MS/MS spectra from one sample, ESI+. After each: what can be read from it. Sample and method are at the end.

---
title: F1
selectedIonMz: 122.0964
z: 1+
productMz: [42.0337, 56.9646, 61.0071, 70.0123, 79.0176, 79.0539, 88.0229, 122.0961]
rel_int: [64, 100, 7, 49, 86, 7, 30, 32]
Composition C8H12N+; not identified further. Some main peaks are unassigned, so the spectrum may be mixed. RT = 342 s Energy setting: 35.

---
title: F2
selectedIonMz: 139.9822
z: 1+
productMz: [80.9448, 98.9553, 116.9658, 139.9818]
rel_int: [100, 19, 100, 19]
Reads as inorganic or metal-containing ion. RT = 343 s Energy setting: 35.

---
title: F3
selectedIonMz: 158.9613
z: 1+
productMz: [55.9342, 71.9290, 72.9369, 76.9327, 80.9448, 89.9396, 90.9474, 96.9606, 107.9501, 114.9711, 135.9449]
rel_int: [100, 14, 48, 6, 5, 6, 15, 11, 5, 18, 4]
Reads as inorganic or metal-containing ion. RT = 343 s Energy setting: 35.

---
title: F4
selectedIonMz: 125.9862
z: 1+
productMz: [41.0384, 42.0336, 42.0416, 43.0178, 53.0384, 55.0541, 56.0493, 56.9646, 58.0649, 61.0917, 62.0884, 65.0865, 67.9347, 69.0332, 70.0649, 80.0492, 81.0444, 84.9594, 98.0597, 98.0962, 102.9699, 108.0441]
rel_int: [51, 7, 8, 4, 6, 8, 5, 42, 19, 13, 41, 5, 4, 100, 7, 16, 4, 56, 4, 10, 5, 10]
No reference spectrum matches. No confident formula. The spectrum may be mixed. RT = 343 s Energy setting: 35.

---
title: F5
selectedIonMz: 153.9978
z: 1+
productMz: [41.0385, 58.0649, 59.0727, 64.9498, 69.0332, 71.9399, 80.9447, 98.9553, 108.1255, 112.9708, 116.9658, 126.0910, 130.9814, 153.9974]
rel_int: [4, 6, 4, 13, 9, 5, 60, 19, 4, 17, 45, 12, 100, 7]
Reads as inorganic or metal-containing ion. RT = 343 s Energy setting: 35.

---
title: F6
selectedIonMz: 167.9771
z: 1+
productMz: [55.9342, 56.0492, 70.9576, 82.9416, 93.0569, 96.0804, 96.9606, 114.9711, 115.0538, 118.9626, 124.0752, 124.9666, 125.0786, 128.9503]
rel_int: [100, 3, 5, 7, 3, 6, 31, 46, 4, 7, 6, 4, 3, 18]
Reads as inorganic or metal-containing ion. RT = 343 s Energy setting: 35.

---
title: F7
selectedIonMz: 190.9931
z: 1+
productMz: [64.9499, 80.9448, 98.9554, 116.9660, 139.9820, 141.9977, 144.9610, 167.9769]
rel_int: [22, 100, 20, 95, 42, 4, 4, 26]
Reads as inorganic or metal-containing ion. RT = 343 s Energy setting: 35.

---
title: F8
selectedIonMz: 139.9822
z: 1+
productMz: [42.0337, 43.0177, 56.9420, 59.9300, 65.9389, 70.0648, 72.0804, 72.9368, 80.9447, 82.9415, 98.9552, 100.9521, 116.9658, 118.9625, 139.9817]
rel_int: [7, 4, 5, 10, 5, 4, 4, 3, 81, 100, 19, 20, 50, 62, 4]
Reads as inorganic or metal-containing ion. RT = 343 s Energy setting: 35.

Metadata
Organism: Homo sapiens
MS platform: Thermo Orbitrap Fusion Lumos Tribrid
Run details: clinical group: leukemia, long-term responder to CD19 CAR T therapy; treatment: CD19 CAR T cell therapy; time: day 28 after CAR T infusion; material: bone marrow serum; method: reversed-phase positive; outcome: Long-term responders
Study: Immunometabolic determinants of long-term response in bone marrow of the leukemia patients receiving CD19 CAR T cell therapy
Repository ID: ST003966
